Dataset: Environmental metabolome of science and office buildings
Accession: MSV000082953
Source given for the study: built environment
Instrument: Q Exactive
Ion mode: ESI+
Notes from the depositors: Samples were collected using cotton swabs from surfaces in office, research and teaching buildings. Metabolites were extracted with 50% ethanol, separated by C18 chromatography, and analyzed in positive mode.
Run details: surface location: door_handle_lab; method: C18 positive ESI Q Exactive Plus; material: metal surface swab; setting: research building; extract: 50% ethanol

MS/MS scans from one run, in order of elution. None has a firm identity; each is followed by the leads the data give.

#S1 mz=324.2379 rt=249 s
strong (>30%): 99.0440 [C5H7O2+] 139.1117 [C9H15O+ loss of C6H19NO5] 183.1379 289.2020
medium (5-30%): 71.0492 [C4H7O+] 81.0699 [C6H9+] 89.0597 [C4H9O2+] 93.0699 [C7H9+] 121.1011 [C9H13+] 201.1478
-> Ion C15H34NO6+, likely [M+NH4]+ of C15H30O6; structure open. Estimated probability 0.92.
Structure candidates for C15H30O6 [M+NH4]+, most likely first: O=C(CCCCCCCCO)OCCOCCOCCO (in silico) (0.07); O=C(O)CCCCCCCCOCCOCCOCCO (in silico) (0.03); none of these (0.90)

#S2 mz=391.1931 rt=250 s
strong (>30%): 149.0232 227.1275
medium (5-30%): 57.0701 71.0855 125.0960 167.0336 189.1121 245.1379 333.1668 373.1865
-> Fragments with one fitting formula: 125.0960 C8H13O+, 71.0855 C5H11+, 57.0701 C4H9+.

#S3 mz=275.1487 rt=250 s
strong (>30%): 87.0440 [C4H7O2+ loss of C9H16O4] 97.1011 [C7H13+ loss of C6H10O6] 115.0389 [C5H7O3+ loss of C8H16O3] 125.0960 [C8H13O+ loss of C5H10O5] 143.1066 [C8H15O2+ loss of C5H8O4] 189.1273
medium (5-30%): 81.0699 [C6H9+ loss of C7H14O6] 83.0491 [C5H7O+ loss of C8H16O5] 83.0854 [C6H11+ loss of C7H12O6] 107.0854 [C8H11+ loss of C5H12O6]
-> Ion C13H23O6+, likely [M+H]+ of C13H22O6; structure open. Estimated probability 0.82.

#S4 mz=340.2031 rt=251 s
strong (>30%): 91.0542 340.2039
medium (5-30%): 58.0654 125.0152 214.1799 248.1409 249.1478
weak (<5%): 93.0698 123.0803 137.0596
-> Formula candidates: C18H31NO3P+, score 0.25. Fragments with one fitting formula: 93.0698 C7H9+, 91.0542 C7H7+, 58.0654 C3H8N+. Possible markers: 91.0542 (benzyl or tropylium).

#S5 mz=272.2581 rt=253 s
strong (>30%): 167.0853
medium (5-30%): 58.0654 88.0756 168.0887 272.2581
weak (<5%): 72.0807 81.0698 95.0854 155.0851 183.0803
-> Ion C16H34NO2+, likely [M+H]+ of C16H33NO2; structure open. Some main peaks are unassigned, so the spectrum may be mixed.

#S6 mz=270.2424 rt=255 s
strong (>30%): 58.0654 [C3H8N+] 270.2425 [C16H32NO2+ precursor]
medium (5-30%): 72.0808 [C4H10N+ loss of C12H22O2] 95.0854 [C7H11+ loss of C9H21NO2] 109.1012 [C8H13+ loss of C8H19NO2] 165.0698 183.0804 209.1900 [C14H25O+ loss of C2H7NO] 211.0752
weak (<5%): 81.0699 [C6H9+ loss of C10H23NO2]
-> Ion formula probably C16H32NO2+. Estimated probability 0.63.

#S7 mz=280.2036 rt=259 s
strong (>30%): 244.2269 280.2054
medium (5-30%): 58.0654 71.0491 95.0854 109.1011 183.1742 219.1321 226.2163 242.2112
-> Precursor loses HCl to 244.2269. Fragments with one fitting formula: 109.1011 C8H13+, 95.0854 C7H11+, 71.0491 C4H7O+, 58.0654 C3H8N+.

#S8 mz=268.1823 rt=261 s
strong (>30%): 91.0541 [C7H7+ loss of C9H20ClN] 268.1823 [C16H27ClN+ precursor]
medium (5-30%): 58.0653 [C3H8N+] 176.1199 [C9H19ClN+ loss of C7H8]
weak (<5%): 81.0698 92.0575 95.0855 [C7H11+ loss of C9H16ClN] 99.0439 209.1168 249.1484
-> Ion C16H27ClN+, likely [M]+ of C16H27ClN; structure open. Estimated probability 0.83.
Structure candidates, most likely first: C[N+](C)(CCCCCCCCl)Cc1ccccc1 as [M]+ (in silico) (0.15); N-benzyl-N-(2-chloroethyl)heptan-1-amine, CCCCCCCN(CCCl)Cc1ccccc1 as [M+H]+ (0.08); none of these (0.77)

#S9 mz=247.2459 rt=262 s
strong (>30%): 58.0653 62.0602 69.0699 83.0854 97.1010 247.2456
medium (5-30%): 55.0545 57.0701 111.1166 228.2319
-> Ion C14H32NO2+, likely [M+H]+ of C14H31NO2; structure open. The selected precursor is its M+1 isotope peak. Estimated probability 0.79.

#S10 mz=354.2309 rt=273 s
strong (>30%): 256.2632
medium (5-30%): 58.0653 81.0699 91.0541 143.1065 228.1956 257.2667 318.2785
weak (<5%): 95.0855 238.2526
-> Fragments with one fitting formula: 143.1065 C8H15O2+, 91.0541 C7H7+, 81.0699 C6H9+, 58.0653 C3H8N+. Possible markers: 91.0541 (benzyl or tropylium).

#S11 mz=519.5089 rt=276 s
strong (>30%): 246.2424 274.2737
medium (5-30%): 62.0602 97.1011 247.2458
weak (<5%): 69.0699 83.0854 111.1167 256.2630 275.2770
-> Fragments with one fitting formula: 97.1011 C7H13+, 62.0602 C2H8NO+.

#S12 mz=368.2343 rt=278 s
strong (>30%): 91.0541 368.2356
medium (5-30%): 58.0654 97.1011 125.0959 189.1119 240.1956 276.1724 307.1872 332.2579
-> Precursor loses HCl to 332.2579. Fragments with one fitting formula: 125.0959 C8H13O+, 97.1011 C7H13+, 91.0541 C7H7+, 58.0654 C3H8N+. Possible markers: 91.0541 (benzyl or tropylium).

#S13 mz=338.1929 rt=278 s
strong (>30%): 338.1938 [C16H29NNaO5+ precursor]
medium (5-30%): 58.0654 [C3H8N+] 91.0541 [C7H7+] 92.0575 95.0855 [C7H11+]
weak (<5%): 81.0697 [C6H9+] 107.0855 [C8H11+] 109.1010 [C8H13+] 229.2357 307.0960
-> Ion formula probably C16H29NNaO5+. Another ion of the same compound would help confirm this. Estimated probability 0.57.

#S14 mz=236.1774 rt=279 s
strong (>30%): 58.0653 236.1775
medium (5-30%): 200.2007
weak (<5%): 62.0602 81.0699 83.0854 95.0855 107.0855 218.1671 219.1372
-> Formula candidates: C12H27ClNO+, score 0.12. Precursor loses HCl to 200.2007. Fragments with one fitting formula: 107.0855 C8H11+, 95.0855 C7H11+, 83.0854 C6H11+, 81.0699 C6H9+, 62.0602 C2H8NO+, 58.0653 C3H8N+.

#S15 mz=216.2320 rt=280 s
strong (>30%): 198.2214 [C13H28N+ loss of H2O] 216.2319 [C13H30NO+ precursor]
medium (5-30%): 55.0545 [C4H7+ loss of C9H23NO] 69.0699 [C5H9+ loss of C8H21NO] 83.0854 [C6H11+ loss of C7H19NO] 97.1011 [C7H13+ loss of C6H17NO]
weak (<5%): 57.0702 111.1167 [C8H15+ loss of C5H15NO] 125.0963 199.2250
-> A weak lead: SPB 13:0;O, C13H29NO, [M+H]+. Estimated probability 0.56.
